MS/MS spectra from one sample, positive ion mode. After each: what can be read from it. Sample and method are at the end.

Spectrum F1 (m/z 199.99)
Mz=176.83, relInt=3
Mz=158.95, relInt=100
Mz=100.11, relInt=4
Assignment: Likely inorganic or metal-containing ion. It comes off at 1764 s. Energy setting: 35.

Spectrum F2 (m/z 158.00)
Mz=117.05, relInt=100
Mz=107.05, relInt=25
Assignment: Likely inorganic or metal-containing ion. A better scan would help confirm this. It comes off at 1775 s. Energy setting: 35.

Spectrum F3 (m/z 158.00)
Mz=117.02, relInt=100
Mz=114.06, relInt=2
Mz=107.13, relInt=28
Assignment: Likely inorganic or metal-containing ion. A better scan would help confirm this. It comes off at 1778 s. Energy setting: 35.

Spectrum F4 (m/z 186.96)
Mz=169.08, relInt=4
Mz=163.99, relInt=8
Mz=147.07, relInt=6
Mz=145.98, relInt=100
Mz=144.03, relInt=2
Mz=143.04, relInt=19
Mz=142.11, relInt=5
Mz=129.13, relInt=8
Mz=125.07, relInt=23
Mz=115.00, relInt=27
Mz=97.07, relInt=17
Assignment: Likely inorganic or metal-containing ion. A better scan would help confirm this. It comes off at 1776 s. Energy setting: 35.

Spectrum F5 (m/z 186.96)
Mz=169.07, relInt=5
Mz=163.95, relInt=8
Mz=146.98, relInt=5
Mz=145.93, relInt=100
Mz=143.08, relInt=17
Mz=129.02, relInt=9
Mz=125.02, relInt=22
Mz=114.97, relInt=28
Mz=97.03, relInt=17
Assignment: Likely inorganic or metal-containing ion. A better scan would help confirm this. It comes off at 1755 s. Energy setting: 35.

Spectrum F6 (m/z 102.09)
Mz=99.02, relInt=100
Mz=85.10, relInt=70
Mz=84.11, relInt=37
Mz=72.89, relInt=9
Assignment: Tentative composition C5H12NO+. A better scan would help confirm this. It comes off at 1771 s. Energy setting: 35.

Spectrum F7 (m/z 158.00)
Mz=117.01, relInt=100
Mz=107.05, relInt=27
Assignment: Likely inorganic or metal-containing ion. A better scan would help confirm this. It comes off at 1772 s. Energy setting: 35.

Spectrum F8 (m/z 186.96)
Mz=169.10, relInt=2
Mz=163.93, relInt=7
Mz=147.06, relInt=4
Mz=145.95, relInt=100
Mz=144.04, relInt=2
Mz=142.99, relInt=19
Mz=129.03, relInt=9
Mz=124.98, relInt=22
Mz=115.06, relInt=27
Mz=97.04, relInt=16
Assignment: Likely inorganic or metal-containing ion. A better scan would help confirm this. It comes off at 1763 s. Energy setting: 35.

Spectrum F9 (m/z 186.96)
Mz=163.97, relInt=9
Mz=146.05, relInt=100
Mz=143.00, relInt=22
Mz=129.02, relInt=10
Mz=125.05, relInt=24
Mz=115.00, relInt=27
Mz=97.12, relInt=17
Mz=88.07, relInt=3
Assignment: Likely inorganic or metal-containing ion. A better scan would help confirm this. It comes off at 1772 s. Energy setting: 35.

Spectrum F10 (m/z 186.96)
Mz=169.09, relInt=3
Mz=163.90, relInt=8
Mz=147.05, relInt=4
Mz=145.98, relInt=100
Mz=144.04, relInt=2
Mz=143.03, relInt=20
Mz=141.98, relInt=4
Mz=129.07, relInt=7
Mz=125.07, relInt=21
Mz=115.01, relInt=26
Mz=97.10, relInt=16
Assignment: Likely inorganic or metal-containing ion. A better scan would help confirm this. It comes off at 1766 s. Energy setting: 35.

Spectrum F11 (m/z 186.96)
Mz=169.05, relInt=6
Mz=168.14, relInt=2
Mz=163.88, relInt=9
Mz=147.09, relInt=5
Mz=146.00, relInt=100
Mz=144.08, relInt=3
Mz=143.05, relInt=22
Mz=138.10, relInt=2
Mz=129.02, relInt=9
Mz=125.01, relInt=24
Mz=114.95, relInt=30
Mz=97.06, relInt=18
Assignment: Likely inorganic or metal-containing ion. A better scan would help confirm this. It comes off at 1768 s. Energy setting: 35.

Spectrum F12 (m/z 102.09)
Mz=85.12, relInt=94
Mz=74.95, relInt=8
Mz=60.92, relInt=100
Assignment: Tentative composition C5H12NO+. A better scan would help confirm this. It comes off at 1775 s. Energy setting: 35.

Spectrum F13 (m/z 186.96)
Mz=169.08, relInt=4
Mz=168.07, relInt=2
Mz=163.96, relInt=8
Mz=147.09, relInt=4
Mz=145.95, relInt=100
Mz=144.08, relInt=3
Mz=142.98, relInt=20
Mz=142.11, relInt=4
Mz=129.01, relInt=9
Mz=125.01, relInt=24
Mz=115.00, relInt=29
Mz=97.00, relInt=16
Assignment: Likely inorganic or metal-containing ion. A better scan would help confirm this. It comes off at 1774 s. Energy setting: 35.

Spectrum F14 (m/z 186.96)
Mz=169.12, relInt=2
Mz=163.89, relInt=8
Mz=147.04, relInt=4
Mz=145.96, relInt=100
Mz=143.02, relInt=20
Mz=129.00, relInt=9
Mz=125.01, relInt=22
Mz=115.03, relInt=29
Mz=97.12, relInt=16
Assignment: Likely inorganic or metal-containing ion. A better scan would help confirm this. It comes off at 1761 s. Energy setting: 35.

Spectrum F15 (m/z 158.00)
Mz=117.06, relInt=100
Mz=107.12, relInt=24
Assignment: Likely inorganic or metal-containing ion. A better scan would help confirm this. It comes off at 1767 s. Energy setting: 35.

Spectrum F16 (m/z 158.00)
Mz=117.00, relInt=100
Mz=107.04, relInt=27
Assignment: Likely inorganic or metal-containing ion. A better scan would help confirm this. It comes off at 1770 s. Energy setting: 35.

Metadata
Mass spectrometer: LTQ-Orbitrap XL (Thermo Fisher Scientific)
Run details: blank injection
Project: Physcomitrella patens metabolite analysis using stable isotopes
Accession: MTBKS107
